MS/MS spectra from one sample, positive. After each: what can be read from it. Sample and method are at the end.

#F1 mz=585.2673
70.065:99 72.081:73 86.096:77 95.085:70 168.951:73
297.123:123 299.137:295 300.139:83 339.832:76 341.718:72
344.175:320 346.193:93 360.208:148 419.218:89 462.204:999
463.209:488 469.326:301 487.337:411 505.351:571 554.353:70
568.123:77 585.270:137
Low-mass fragments fit 95.085 C7H11+, 86.096 C5H12N+, 72.081 C4H10N+, 70.065 C4H8N+. No formula scored well. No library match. Elutes at 4.4 min.

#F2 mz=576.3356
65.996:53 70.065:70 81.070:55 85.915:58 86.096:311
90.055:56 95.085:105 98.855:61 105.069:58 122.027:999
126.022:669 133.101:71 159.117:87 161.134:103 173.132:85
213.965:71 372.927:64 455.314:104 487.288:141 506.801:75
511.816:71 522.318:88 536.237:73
Low-mass fragments fit 173.132 C13H17+, 159.117 C12H15+, 133.101 C10H13+, 105.069 C8H9+, 95.085 C7H11+, 90.055 C3H8NO2+, 86.096 C5H12N+, 81.070 C6H9+, 70.065 C4H8N+. No formula scored well. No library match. Elutes at 4.4 min.

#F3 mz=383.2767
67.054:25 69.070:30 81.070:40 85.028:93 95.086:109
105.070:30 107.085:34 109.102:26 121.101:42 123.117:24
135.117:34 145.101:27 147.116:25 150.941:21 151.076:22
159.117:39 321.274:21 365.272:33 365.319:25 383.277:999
Low-mass fragments fit 159.117 C12H15+, 151.076 C9H11O2+, 147.116 C11H15+, 145.101 C11H13+, 135.117 C10H15+, 123.117 C9H15+, 121.101 C9H13+, 109.102 C8H13+, 107.085 C8H11+, 105.070 C8H9+, 95.086 C7H11+, 85.028 C4H5O2+, 81.070 C6H9+, 69.070 C5H9+, 67.054 C5H7+. Ranked ion formulas (unconfirmed): C20H40NaO5+, score 0.10. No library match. Elutes at 4.6 min.

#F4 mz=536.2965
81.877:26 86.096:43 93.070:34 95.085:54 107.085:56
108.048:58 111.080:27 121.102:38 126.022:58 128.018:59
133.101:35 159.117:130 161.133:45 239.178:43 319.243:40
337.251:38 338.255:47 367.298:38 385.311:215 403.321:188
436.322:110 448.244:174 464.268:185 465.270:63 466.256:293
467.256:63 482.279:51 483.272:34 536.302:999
Low-mass fragments fit 161.133 C12H17+, 159.117 C12H15+, 133.101 C10H13+, 121.102 C9H13+, 107.085 C8H11+, 95.085 C7H11+, 93.070 C7H9+, 86.096 C5H12N+. No formula scored well. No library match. Elutes at 4.6 min.

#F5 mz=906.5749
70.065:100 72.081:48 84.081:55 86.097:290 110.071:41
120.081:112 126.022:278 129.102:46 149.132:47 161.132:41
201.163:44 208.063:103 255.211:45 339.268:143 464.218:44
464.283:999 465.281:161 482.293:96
Low-mass fragments fit 120.081 C8H10N+, 86.097 C5H12N+, 84.081 C5H10N+, 70.065 C4H8N+. No formula scored well. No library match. Elutes at 4.6 min.

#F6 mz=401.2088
76.022:44[C2H6NS+] 81.070:145[C6H9+] 95.086:106[C7H11+] 107.086:40[C8H11+] 139.021:42[C7H7OS+]
145.061:155[C5H9N2O3+] 155.143:182[C10H19O+] 162.022:104[C5H8NO3S+] 179.049:140 222.186:804[C14H24NO+]
223.169:85[C14H23O2+] 223.189:48 239.147:46[C14H23OS+] 262.179:122[C16H24NO2+] 280.173:572[C16H26NOS+]
308.167:999[C17H26NO2S+ (loss of C2H7NO3)] 309.171:81
C19H33N2O5S+; most likely C19H32N2O5S as [M+H]+. No structure assigned. Class: Carboxylic acids and derivatives. Confidence 0.80. Elutes at 4.7 min.

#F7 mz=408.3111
81.070:65[C6H9+] 95.086:54[C7H11+] 105.070:54[C8H9+] 107.086:72[C8H11+] 119.085:55[C9H11+]
133.101:50[C10H13+] 135.117:55[C10H15+] 145.101:77[C11H13+] 147.117:66[C11H15+] 157.101:46[C12H13+]
159.117:95[C12H15+] 161.132:49[C12H17+] 199.148:64[C15H19+] 209.133:47[C16H17+] 213.164:79[C16H21+]
227.144:45 227.179:46 245.154:79 319.242:57[C24H31+ (loss of H11NO4)] 335.238:40
337.252:76[C24H33O+ (loss of H9NO3)] 353.248:119 354.251:71 355.264:999[C24H35O2+ (loss of 2 H2O + NH3)] 356.266:104
371.259:44 373.274:218[C24H37O3+ (loss of H2O + NH3)]
C24H42NO4+; most likely C24H38O4 as [M+NH4]+. No structure assigned. Class: Steroids and steroid derivatives. Confidence 0.72. Elutes at 4.9 min.
Chance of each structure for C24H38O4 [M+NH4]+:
- 0.15 Apocholic acid, CC(CCC(=O)O)C1CCC2=C3CCC4CC(O)CCC4(C)C3CC(O)C21C
- 0.15 7alpha-hydroxy-3-oxo-5beta-cholan-24-oate, CC(CCC(=O)O)C1CCC2C3C(O)CC4CC(=O)CCC4(C)C3CCC12C
- 0.70 something else

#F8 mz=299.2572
55.055:373[C4H7+] 57.070:174[C4H9+] 67.055:246[C5H7+] 69.070:680[C5H9+] 71.086:62[C5H11+]
79.054:87[C6H7+] 81.070:430[C6H9+] 83.086:780[C6H11+] 93.070:149[C7H9+] 95.086:484[C7H11+]
97.065:73[C6H9O+] 97.101:640[C7H13+] 105.070:69[C8H9+] 107.085:269[C8H11+] 108.081:165
109.101:370[C8H13+] 111.117:228[C8H15+] 119.085:185[C9H11+] 121.101:348[C9H13+] 123.117:145[C9H15+]
126.091:154 133.101:251[C10H13+] 135.117:248[C10H15+] 147.117:222[C11H15+] 149.133:203[C11H17+]
161.133:235[C12H17+] 166.087:596 167.090:88 168.102:281 175.149:90
180.102:999 181.105:86 236.136:66 245.227:245[C18H29+ (loss of 3 H2O)] 263.237:229[C18H31O+ (loss of 2 H2O)]
281.247:83[C18H33O2+ (loss of H2O)]
The ion is C18H35O3+. Confidence 1.00. Elutes at 5.2 min.
Chance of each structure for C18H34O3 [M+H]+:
- 0.07 FA 18:1+1O, CCCCCCCCC1OC1CCCCCCCC(=O)O
- 0.93 something else

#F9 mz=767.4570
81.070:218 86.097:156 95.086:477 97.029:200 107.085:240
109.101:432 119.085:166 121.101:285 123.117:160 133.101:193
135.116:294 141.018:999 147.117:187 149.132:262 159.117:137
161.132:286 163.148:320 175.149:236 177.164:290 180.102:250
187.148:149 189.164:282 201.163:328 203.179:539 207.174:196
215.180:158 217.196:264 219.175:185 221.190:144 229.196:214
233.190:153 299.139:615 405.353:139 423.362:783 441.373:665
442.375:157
Low-mass fragments fit 163.148 C12H19+, 161.132 C12H17+, 159.117 C12H15+, 149.132 C11H17+, 147.117 C11H15+, 135.116 C10H15+, 133.101 C10H13+, 123.117 C9H15+, 121.101 C9H13+, 119.085 C9H11+, 109.101 C8H13+, 107.085 C8H11+, 97.029 C5H5O2+, 95.086 C7H11+, 86.097 C5H12N+, 81.070 C6H9+. No formula scored well. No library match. Elutes at 5.2 min.

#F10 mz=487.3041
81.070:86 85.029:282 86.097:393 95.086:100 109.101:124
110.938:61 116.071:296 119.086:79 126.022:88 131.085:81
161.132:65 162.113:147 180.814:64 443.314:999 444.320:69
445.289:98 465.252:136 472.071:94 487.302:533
Precursor loses CO2 to 443.314. Low-mass fragments fit 162.113 C7H16NO3+, 161.132 C12H17+, 131.085 C10H11+, 119.086 C9H11+, 116.071 C5H10NO2+, 109.101 C8H13+, 95.086 C7H11+, 86.097 C5H12N+, 85.029 C4H5O2+, 81.070 C6H9+. No formula scored well. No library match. Elutes at 5.3 min.

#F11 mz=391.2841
57.070:85[C4H9+] 71.086:134[C5H11+] 95.086:59[C7H11+] 145.101:153[C11H13+] 147.117:55[C11H15+]
149.023:999[C8H5O3+] 167.034:80[C8H7O4+] 309.258:308[C23H33+ (loss of CH6O4)] 337.253:59[C24H33O+ (loss of 3 H2O)] 355.263:239[C24H35O2+ (loss of 2 H2O)]
357.278:97 373.273:82[C24H37O3+ (loss of H2O)]
[M+H]+ of C24H38O4; probably 12-Ketolithocholic acid, CC(CCC(=O)O)C1CCC2C3CCC4CC(O)CCC4(C)C3CC(=O)C12C or a near isomer. Class: Steroids and steroid derivatives. Confidence 0.75. Elutes at 5.7 min.
Chance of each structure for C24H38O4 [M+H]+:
- 0.29 12-Ketolithocholic acid, CC(CCC(=O)O)C1CCC2C3CCC4CC(O)CCC4(C)C3CC(=O)C12C
- 0.12 3beta-Hydroxy-11-oxo-5beta-cholan-24-oic Acid, CC(CCC(=O)O)C1CCC2C3CCC4CC(O)CCC4(C)C3C(=O)CC12C
- 0.06 3alpha,7beta-Dihydroxy-5beta-chol-22-en-24-oic Acid, CC(C=CC(=O)O)C1CCC2C3C(O)CC4CC(O)CCC4(C)C3CCC12C
- 0.05 7beta-Hydroxy-12-oxo-5beta-cholan-24-oic Acid, CC(CCC(=O)O)C1CCC2C3C(O)CC4CCCCC4(C)C3CC(=O)C12C
- 0.48 something else

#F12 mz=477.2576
69.070:59[C5H9+] 80.948:63 95.086:63[C7H11+] 120.966:73 176.993:649[C3H7NaO5P+]
195.003:317[C3H9NaO6P+] 251.028:541[C6H13NaO7P+] 306.280:83 313.275:95[C19H37O3+] 385.212:136
433.233:321 434.236:96 477.259:999[C21H43NaO8P+ precursor]
C21H43NaO8P+; most likely C21H43O8P as [M+Na]+. No structure assigned. Class: Glycerophospholipids. Another ion of the same compound would help confirm this. Confidence 0.89. Elutes at 6.2 min.

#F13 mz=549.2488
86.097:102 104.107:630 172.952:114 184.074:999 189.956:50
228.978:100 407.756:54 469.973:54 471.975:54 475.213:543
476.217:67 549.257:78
Low-mass fragments fit 104.107 C5H14NO+, 86.097 C5H12N+. No formula scored well. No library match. Elutes at 6.6 min.

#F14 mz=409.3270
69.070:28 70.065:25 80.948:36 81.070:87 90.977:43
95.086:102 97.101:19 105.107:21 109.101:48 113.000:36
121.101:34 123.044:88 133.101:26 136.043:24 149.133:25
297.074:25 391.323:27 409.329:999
Low-mass fragments fit 149.133 C11H17+, 133.101 C10H13+, 123.044 C7H7O2+, 121.101 C9H13+, 109.101 C8H13+, 97.101 C7H13+, 95.086 C7H11+, 81.070 C6H9+, 70.065 C4H8N+, 69.070 C5H9+. No formula scored well. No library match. Elutes at 6.8 min.

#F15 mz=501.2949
77.005:46 81.070:53[C6H9+] 95.085:135[C7H11+] 109.101:109[C8H13+] 121.101:117[C9H13+]
122.140:57 161.133:53[C12H17+] 163.148:63[C12H19+] 165.923:61 177.055:235[C10H9O3+]
177.164:60[C13H21+] 203.179:115[C15H23+] 229.196:59[C17H25+] 246.836:52 248.947:48
368.750:69 417.661:55 501.294:999[C24H47NaO7P+ precursor]
Best ion formula, uncertain: C24H47NaO7P+. Another ion of the same compound would help confirm this. Confidence 0.81. Elutes at 7.0 min.

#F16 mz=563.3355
71.049:119[C4H7O+] 74.097:57 81.070:52[C6H9+] 90.977:62 95.085:67[C7H11+]
145.086:999[C7H13O3+] 155.011:223[C3H8O5P+] 155.121:58 319.387:63 339.290:79[C21H39O3+]
Best ion formula, uncertain: C28H52O9P+. Elutes at 7.5 min.
